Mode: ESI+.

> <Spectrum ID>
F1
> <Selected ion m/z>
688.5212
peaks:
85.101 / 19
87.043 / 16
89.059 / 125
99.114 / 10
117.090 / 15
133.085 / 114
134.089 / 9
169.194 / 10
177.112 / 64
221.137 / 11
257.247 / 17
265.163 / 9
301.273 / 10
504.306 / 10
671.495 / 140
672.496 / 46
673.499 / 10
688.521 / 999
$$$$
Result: C34H74NO12+; most likely C34H70O12 as [M+NH4]+. No structure assigned. Confidence 0.88. Observed at 6.6 min.
Candidates for C34H70O12 [M+NH4]+, with the chance of each: 0.48 CCCCCCCCCCCCOCCOCCOCCOCCOCCOCCOCCOCCOCCOCCOCCO; 0.52 not listed
Peak formulas, by exact mass: m/z 85.101 C6H13+; m/z 87.043 C4H7O2+; m/z 89.059 C4H9O2+; m/z 117.090 C6H13O2+; m/z 133.085 C6H13O3+; m/z 169.194 C12H25+; m/z 177.112 C8H17O4+; m/z 257.247 C16H33O2+; m/z 265.163 C12H25O6+; m/z 301.273 C18H37O3+; m/z 688.521 precursor

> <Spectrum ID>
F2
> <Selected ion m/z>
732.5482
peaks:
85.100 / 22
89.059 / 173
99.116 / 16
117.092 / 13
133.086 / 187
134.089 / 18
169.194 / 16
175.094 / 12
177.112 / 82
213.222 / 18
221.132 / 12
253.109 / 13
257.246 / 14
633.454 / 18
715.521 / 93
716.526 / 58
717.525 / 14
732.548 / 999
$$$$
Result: [M+NH4]+ of C36H74O13; a weak lead is CCCCCCCCCCCCOCCOCCOCCOCCOCCOCCOCCOCCOCCOCCOCCOCCO or something close to it. Confidence 0.52. Observed at 6.6 min.
Candidates for C36H74O13 [M+NH4]+, with the chance of each: 0.42 CCCCCCCCCCCCOCCOCCOCCOCCOCCOCCOCCOCCOCCOCCOCCOCCO; 0.58 not listed
Peak formulas, by exact mass: m/z 89.059 C4H9O2+; m/z 99.116 C7H15+; m/z 133.086 C6H13O3+; m/z 169.194 C12H25+; m/z 177.112 C8H17O4+; m/z 221.132 C17H17+; m/z 257.246 C16H33O2+; m/z 633.454 C34H65O10+ (loss of C2H13NO3); m/z 732.548 precursor

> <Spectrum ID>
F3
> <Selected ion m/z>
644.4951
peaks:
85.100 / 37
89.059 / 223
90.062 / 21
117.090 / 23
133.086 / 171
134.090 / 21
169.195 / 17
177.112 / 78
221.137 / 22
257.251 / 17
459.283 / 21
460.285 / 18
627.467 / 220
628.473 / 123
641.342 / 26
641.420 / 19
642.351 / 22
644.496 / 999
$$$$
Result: [M+NH4]+ of C32H66O11; a weak lead is CCCCCCCCCCCCOCCOCCOCCOCCOCCOCCOCCOCCOCCOCCO or something close to it. Confidence 0.51. Observed at 6.6 min.
Candidates for C32H66O11 [M+NH4]+, with the chance of each: 0.51 CCCCCCCCCCCCOCCOCCOCCOCCOCCOCCOCCOCCOCCOCCO; 0.49 not listed
Peak formulas, by exact mass: m/z 85.100 C6H13+; m/z 89.059 C4H9O2+; m/z 117.090 C6H13O2+; m/z 133.086 C6H13O3+; m/z 169.195 C12H25+; m/z 177.112 C8H17O4+; m/z 221.137 C10H21O5+; m/z 627.467 C32H67O11+ (loss of NH3); m/z 644.496 precursor

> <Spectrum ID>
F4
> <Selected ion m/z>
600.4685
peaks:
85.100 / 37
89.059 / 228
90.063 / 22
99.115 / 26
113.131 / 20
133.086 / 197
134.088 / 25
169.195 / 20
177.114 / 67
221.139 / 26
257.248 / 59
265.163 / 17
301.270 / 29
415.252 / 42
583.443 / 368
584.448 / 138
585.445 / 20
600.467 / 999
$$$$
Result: The ion is C30H66NO10+. A better scan would help confirm this. Confidence 0.98. Observed at 6.6 min.
Peak formulas, by exact mass: m/z 85.100 C6H13+; m/z 89.059 C4H9O2+; m/z 113.131 C8H17+; m/z 133.086 C6H13O3+; m/z 169.195 C12H25+; m/z 177.114 C11H15NO+•; m/z 415.252 C18H39O10+; m/z 600.467 precursor

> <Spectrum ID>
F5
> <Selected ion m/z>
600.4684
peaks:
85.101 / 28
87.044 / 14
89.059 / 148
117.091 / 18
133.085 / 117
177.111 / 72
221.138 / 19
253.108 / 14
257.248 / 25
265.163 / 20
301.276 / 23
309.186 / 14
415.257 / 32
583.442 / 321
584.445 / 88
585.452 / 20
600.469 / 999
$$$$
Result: [M+NH4]+ of C30H62O10; a weak lead is Polidocanol, CCCCCCCCCCCCOCCOCCOCCOCCOCCOCCOCCOCCOCCO or something close to it. Class: Organooxygen compounds. Confidence 0.56. Observed at 6.6 min.
Candidates for C30H62O10 [M+NH4]+, with the chance of each: 0.56 Polidocanol, CCCCCCCCCCCCOCCOCCOCCOCCOCCOCCOCCOCCOCCO; 0.44 not listed
Peak formulas, by exact mass: m/z 85.101 C6H13+; m/z 87.044 C4H7O2+; m/z 89.059 C4H9O2+; m/z 117.091 C6H13O2+; m/z 133.085 C6H13O3+; m/z 177.111 C8H17O4+; m/z 221.138 C10H21O5+; m/z 257.248 C16H33O2+; m/z 265.163 C12H25O6+; m/z 583.442 C30H63O10+ (loss of NH3); m/z 600.469 precursor

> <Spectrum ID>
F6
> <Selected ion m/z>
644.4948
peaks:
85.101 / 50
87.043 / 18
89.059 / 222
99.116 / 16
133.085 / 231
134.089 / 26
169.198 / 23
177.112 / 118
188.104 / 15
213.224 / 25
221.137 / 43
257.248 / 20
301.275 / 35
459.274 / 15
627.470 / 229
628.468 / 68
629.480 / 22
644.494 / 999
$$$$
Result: [M+NH4]+ of C32H66O11; a weak lead is CCCCCCCCCCCCOCCOCCOCCOCCOCCOCCOCCOCCOCCOCCO or something close to it. Confidence 0.51. Observed at 6.6 min.
Candidates for C32H66O11 [M+NH4]+, with the chance of each: 0.51 CCCCCCCCCCCCOCCOCCOCCOCCOCCOCCOCCOCCOCCOCCO; 0.49 not listed
Peak formulas, by exact mass: m/z 85.101 C6H13+; m/z 87.043 C4H7O2+; m/z 89.059 C4H9O2+; m/z 99.116 C7H15+; m/z 133.085 C6H13O3+; m/z 177.112 C8H17O4+; m/z 221.137 C10H21O5+; m/z 257.248 C16H33O2+; m/z 301.275 C21H35N+•; m/z 644.494 precursor

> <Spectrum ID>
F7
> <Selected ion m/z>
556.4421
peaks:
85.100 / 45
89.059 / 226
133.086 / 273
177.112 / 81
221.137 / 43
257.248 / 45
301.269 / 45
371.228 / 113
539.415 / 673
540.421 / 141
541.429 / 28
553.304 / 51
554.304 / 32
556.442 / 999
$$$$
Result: [M+NH4]+ of C28H58O9; a weak lead is Octaethylene glycol monododecyl ether, CCCCCCCCCCCCOCCOCCOCCOCCOCCOCCOCCOCCO or something close to it. Confidence 0.63. Observed at 6.7 min.
Candidates for C28H58O9 [M+NH4]+, with the chance of each: 0.63 Octaethylene glycol monododecyl ether, CCCCCCCCCCCCOCCOCCOCCOCCOCCOCCOCCOCCO; 0.37 not listed
Peak formulas, by exact mass: m/z 85.100 C6H13+; m/z 89.059 C4H9O2+; m/z 133.086 C6H13O3+; m/z 177.112 C8H17O4+; m/z 221.137 C10H21O5+; m/z 539.415 C28H59O9+ (loss of NH3); m/z 556.442 precursor

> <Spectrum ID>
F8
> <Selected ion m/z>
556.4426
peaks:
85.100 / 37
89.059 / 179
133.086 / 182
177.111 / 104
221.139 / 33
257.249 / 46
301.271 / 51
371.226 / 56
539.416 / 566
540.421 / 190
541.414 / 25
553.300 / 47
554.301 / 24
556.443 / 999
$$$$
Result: Precursor loses NH3 to 539.416. Low-mass fragments fit 133.086 C6H13O3+, 89.059 C4H9O2+. Commonly read as 133.086 (polyethylene glycol unit), 89.059 (polyethylene glycol unit), though other structures fit. Observed at 6.7 min.

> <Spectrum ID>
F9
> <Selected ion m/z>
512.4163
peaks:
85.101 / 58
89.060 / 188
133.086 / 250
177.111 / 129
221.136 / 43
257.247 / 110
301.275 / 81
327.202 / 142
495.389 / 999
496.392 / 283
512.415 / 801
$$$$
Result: [M+NH4]+ of C26H54O8; a weak lead is Dodecylheptaglycol, CCCCCCCCCCCCOCCOCCOCCOCCOCCOCCOCCO or something close to it. Confidence 0.69. Observed at 6.7 min.
Candidates for C26H54O8 [M+NH4]+, with the chance of each: 0.69 Dodecylheptaglycol, CCCCCCCCCCCCOCCOCCOCCOCCOCCOCCOCCO; 0.31 not listed
Peak formulas, by exact mass: m/z 85.101 C6H13+; m/z 89.060 C4H9O2+; m/z 133.086 C6H13O3+; m/z 177.111 C8H17O4+; m/z 257.247 C16H33O2+; m/z 495.389 C26H55O8+ (loss of NH3); m/z 512.415 precursor

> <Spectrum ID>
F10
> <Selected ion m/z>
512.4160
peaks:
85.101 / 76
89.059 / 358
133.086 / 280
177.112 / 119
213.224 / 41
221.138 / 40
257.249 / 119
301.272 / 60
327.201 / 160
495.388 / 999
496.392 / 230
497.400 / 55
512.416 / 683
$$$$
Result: [M+NH4]+ of C26H54O8; a weak lead is Dodecylheptaglycol, CCCCCCCCCCCCOCCOCCOCCOCCOCCOCCOCCO or something close to it. Class: Organooxygen compounds. Confidence 0.69. Observed at 6.7 min.
Candidates for C26H54O8 [M+NH4]+, with the chance of each: 0.69 Dodecylheptaglycol, CCCCCCCCCCCCOCCOCCOCCOCCOCCOCCOCCO; 0.31 not listed
Peak formulas, by exact mass: m/z 85.101 C6H13+; m/z 89.059 C4H9O2+; m/z 133.086 C6H13O3+; m/z 177.112 C8H17O4+; m/z 221.138 C10H21O5+; m/z 327.201 C14H31O8+; m/z 495.388 C26H55O8+ (loss of NH3); m/z 512.416 precursor

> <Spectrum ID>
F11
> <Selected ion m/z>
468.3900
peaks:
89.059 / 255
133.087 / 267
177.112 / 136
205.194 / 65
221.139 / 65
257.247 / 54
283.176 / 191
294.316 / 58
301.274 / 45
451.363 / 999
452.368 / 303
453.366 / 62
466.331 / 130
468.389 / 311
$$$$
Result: C24H54NO7+; most likely C24H50O7 as [M+NH4]+. No structure assigned. A better scan would help confirm this. Confidence 0.70. Observed at 6.7 min.
Candidates for C24H50O7 [M+NH4]+, with the chance of each: 0.27 Hexaethylene glycol monododecyl ether, CCCCCCCCCCCCOCCOCCOCCOCCOCCOCCO; 0.73 not listed
Peak formulas, by exact mass: m/z 205.194 C15H25+; m/z 257.247 C16H33O2+; m/z 451.363 C24H51O7+ (loss of NH3); m/z 468.389 precursor

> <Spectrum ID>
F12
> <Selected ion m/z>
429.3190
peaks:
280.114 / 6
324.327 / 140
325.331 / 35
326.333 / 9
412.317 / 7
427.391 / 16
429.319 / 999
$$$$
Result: Best ion formula, uncertain: C24H45O6+. A better scan would help confirm this. Observed at 6.7 min.

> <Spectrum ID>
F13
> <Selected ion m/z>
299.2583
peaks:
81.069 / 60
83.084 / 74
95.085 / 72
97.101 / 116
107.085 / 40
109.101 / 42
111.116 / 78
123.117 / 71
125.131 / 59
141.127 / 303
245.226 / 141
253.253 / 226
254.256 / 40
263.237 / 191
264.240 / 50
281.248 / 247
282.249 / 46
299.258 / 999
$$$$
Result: C18H35O3+; most likely C18H34O3 as [M+H]+. No structure assigned. Class: Fatty Acyls. Confidence 0.89. Observed at 6.7 min.
Candidates for C18H34O3 [M+H]+, with the chance of each: 0.26 10-Oxooctadecanoic acid, CCCCCCCCC(=O)CCCCCCCCC(=O)O; 0.05 FA 18:1+1O, CCCCCCCCC1OC1CCCCCCCC(=O)O; 0.69 not listed
Peak formulas, by exact mass: m/z 81.069 C6H9+; m/z 83.084 C6H11+; m/z 95.085 C7H11+; m/z 97.101 C7H13+; m/z 107.085 C8H11+; m/z 109.101 C8H13+; m/z 111.116 C8H15+; m/z 123.117 C9H15+; m/z 125.131 C9H17+; m/z 141.127 C9H17O+; m/z 245.226 C18H29+ (loss of 3 H2O); m/z 263.237 C18H31O+ (loss of 2 H2O); m/z 299.258 precursor

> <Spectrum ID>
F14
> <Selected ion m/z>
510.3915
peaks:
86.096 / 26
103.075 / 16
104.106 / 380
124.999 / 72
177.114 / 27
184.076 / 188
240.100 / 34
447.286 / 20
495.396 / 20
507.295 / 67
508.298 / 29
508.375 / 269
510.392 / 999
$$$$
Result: C26H57NO6P+; most likely C26H56NO6P as [M+H]+. No structure assigned. Observed at 6.8 min.

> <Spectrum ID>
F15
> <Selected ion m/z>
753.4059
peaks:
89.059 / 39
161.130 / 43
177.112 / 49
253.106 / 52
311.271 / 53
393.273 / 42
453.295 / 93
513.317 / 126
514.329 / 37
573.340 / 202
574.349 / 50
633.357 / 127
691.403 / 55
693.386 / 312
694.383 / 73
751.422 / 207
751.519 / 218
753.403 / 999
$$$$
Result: Precursor loses C6H12O6 to 573.340. Low-mass fragments fit 89.059 C4H9O2+. Observed at 6.8 min.

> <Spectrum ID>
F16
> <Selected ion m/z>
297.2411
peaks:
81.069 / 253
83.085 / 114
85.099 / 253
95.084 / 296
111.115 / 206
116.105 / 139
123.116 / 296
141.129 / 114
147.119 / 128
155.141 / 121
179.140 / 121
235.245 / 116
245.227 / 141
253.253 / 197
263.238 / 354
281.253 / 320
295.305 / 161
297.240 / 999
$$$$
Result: Best ion formula, uncertain: C18H33O3+. A better scan would help confirm this. Observed at 6.8 min.

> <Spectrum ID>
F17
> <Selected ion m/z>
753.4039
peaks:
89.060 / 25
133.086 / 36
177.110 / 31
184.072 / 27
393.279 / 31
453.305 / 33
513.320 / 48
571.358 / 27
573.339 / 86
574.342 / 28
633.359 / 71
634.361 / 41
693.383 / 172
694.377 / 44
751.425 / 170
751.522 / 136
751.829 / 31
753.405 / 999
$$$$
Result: Precursor loses C2H4O2 to 693.383, C6H12O6 to 573.339. Low-mass fragments fit 89.060 C4H9O2+. Observed at 6.8 min.

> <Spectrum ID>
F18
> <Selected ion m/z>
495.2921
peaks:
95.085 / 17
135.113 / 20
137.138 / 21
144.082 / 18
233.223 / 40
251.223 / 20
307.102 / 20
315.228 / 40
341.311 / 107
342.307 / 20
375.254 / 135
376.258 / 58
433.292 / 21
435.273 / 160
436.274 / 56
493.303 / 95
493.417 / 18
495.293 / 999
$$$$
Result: Best ion formula, uncertain: C25H44NaO8+. Observed at 6.8 min.

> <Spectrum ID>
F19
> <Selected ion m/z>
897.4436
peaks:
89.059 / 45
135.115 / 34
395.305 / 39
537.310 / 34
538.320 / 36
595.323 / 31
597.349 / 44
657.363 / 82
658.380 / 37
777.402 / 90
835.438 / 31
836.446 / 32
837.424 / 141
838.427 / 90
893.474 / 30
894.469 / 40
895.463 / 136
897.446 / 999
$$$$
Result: Best ion formula, uncertain: C43H70NaO18+. A better scan would help confirm this. Observed at 6.8 min.

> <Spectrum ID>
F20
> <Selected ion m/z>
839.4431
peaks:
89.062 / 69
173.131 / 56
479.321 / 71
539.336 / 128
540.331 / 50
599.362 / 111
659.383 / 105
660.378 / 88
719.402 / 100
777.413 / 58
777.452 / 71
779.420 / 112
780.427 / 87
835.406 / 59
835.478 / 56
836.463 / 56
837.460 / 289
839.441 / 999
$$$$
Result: Best ion formula, uncertain: C41H68NaO16+. A better scan would help confirm this. Observed at 6.8 min.

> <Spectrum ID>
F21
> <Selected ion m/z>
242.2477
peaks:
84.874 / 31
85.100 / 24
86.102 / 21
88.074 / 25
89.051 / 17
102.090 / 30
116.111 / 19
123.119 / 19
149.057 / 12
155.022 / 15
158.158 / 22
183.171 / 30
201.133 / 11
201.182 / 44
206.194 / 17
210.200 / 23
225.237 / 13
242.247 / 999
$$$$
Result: Best ion formula, uncertain: C15H32NO+. A better scan would help confirm this. Observed at 6.8 min.

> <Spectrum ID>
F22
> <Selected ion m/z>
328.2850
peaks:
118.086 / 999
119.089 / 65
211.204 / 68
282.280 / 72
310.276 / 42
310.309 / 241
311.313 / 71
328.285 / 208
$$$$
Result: [M+H]+ of C19H37NO3; a weak lead is Val-C14:0, CCCCCCCCCCCCCC(=O)NC(C(=O)O)C(C)C or something close to it. A better scan would help confirm this. Confidence 0.53. Observed at 6.8 min.
Candidates for C19H37NO3 [M+H]+, with the chance of each: 0.18 Val-C14:0, CCCCCCCCCCCCCC(=O)NC(C(=O)O)C(C)C; 0.82 not listed
Peak formulas, by exact mass: m/z 118.086 C5H12NO2+; m/z 328.285 precursor

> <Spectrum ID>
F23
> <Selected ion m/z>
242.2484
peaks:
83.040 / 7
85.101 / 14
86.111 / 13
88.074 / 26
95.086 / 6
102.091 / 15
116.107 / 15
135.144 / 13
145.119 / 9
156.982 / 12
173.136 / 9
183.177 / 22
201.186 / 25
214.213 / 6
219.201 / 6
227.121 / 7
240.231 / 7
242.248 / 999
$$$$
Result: Best ion formula, uncertain: C15H32NO+. A better scan would help confirm this. Observed at 6.8 min.

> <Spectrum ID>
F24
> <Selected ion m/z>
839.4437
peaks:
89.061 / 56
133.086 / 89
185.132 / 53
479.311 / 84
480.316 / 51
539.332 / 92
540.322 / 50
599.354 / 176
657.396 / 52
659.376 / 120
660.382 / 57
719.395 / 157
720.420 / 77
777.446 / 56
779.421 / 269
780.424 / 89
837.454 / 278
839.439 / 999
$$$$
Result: Best ion formula, uncertain: C41H68NaO16+. A better scan would help confirm this. Observed at 6.8 min.

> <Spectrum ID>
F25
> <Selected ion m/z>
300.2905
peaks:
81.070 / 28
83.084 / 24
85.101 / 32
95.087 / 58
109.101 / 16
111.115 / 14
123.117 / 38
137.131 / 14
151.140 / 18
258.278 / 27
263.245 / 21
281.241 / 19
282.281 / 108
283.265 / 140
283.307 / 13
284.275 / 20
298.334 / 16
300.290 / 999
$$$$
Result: The ion is C18H38NO2+. Observed at 6.8 min.

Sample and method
Sample origin: Homo sapiens
Mass spectrometer: maXis
Study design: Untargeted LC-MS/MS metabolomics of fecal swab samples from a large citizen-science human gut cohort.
Preparation in this study: Dry fecal swabs extracted in 90% ethanol, resuspended in 50% methanol; reverse-phase C18 LC, positive electrospray, qTOF (maXis).
Run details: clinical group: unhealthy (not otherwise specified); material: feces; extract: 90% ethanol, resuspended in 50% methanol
Dataset: AmericanGut3K dataset
